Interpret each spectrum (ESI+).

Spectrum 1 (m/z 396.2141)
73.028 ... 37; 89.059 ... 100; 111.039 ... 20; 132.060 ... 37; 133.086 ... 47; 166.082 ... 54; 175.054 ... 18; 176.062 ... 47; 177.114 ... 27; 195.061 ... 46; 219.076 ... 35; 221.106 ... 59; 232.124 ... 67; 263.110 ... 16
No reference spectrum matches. Candidate ion formulas, none certain: C19H30N3O6+ (score 0.12, explains 78%). Eluted at 11.5 min.

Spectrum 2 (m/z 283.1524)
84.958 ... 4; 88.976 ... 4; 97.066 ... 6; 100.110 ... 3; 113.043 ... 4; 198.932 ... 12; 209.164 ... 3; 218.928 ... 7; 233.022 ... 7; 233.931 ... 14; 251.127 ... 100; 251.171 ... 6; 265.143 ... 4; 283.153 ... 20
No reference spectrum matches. No confident formula. Mass differences fit CH4O to 251.127. Eluted at 11.5 min.

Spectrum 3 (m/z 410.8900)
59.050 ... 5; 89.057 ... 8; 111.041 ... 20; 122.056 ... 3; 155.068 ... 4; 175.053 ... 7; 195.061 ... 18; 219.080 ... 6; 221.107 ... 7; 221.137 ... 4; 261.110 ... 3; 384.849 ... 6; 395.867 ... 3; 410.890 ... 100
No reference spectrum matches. No confident formula. Eluted at 11.6 min.

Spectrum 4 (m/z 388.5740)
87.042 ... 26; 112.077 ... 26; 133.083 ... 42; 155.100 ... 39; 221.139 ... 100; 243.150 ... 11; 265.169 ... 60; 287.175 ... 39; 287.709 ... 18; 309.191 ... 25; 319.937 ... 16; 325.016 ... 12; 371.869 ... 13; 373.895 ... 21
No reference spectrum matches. No confident formula. Eluted at 11.6 min.

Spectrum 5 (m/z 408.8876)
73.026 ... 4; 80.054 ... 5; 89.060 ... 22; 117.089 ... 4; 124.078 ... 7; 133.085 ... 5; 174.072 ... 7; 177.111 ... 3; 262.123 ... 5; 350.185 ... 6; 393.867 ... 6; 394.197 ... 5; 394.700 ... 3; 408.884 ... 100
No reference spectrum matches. No confident formula. Eluted at 11.6 min.

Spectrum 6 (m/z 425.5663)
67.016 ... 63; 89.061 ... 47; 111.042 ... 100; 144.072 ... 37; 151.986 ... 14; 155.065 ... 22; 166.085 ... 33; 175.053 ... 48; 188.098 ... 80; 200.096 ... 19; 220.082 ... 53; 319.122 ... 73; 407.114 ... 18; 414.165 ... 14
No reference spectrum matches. No confident formula. Eluted at 11.7 min.

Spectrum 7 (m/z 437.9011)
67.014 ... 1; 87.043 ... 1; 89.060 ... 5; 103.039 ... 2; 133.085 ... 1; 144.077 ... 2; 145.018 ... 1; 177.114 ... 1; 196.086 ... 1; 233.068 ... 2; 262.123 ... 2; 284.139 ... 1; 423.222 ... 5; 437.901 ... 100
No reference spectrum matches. No confident formula. Eluted at 11.7 min.

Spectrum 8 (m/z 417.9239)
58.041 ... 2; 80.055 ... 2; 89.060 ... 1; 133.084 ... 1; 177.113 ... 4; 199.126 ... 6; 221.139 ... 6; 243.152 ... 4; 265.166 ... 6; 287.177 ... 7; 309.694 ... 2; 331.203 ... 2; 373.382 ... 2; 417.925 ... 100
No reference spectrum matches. No confident formula. Eluted at 11.7 min.

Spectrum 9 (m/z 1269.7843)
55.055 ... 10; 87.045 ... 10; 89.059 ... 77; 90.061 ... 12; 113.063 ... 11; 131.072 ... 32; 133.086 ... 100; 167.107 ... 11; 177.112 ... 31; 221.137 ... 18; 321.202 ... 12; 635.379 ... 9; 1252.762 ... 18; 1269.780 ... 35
Tentative composition C56H118NO29+. The selected precursor is its M+1 isotope peak. Eluted at 11.8 min.

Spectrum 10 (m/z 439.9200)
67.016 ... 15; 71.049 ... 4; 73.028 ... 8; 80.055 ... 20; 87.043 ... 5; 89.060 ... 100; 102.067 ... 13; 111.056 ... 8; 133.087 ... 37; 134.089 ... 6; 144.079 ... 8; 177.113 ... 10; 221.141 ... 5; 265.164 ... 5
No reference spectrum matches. No confident formula. Eluted at 11.8 min.

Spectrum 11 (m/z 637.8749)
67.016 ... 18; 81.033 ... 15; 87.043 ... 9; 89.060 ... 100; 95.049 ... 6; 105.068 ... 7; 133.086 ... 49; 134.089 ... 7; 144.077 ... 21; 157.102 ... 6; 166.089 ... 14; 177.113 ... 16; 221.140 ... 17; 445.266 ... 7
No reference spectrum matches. No confident formula. Eluted at 11.9 min.

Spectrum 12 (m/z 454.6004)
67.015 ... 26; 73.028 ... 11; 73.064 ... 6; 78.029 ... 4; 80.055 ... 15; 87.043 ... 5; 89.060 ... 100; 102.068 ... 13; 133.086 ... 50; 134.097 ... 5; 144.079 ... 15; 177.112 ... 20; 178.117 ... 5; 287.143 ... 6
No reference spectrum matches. No confident formula. Eluted at 11.9 min.

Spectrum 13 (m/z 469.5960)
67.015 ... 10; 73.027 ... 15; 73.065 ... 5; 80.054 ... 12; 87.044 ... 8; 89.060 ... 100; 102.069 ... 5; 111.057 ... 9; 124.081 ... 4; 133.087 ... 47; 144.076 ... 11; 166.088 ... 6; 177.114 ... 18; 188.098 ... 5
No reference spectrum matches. No confident formula. Eluted at 12.0 min.

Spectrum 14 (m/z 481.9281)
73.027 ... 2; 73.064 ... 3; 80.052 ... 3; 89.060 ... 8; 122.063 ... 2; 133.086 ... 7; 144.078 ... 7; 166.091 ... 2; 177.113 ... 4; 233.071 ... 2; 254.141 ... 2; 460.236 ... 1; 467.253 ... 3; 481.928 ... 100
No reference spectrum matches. No confident formula. Eluted at 12.0 min.

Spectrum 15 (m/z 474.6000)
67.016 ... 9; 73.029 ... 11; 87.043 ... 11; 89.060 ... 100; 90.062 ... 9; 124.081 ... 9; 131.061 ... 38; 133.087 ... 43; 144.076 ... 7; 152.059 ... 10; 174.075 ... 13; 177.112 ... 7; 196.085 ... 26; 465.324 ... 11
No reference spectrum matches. No confident formula. Eluted at 12.0 min.

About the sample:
Species: Mus musculus
MS platform: 6545 Q-TOF LC/MS
Material: bronchoalveolar lavage fluid
Extract: chloroform-methanol-water (1:3:1)
Latitude and longitude as deposited: 40.00 N, 83.02 W
Treatment: IL-10 engineered extracellular vesicles
Health: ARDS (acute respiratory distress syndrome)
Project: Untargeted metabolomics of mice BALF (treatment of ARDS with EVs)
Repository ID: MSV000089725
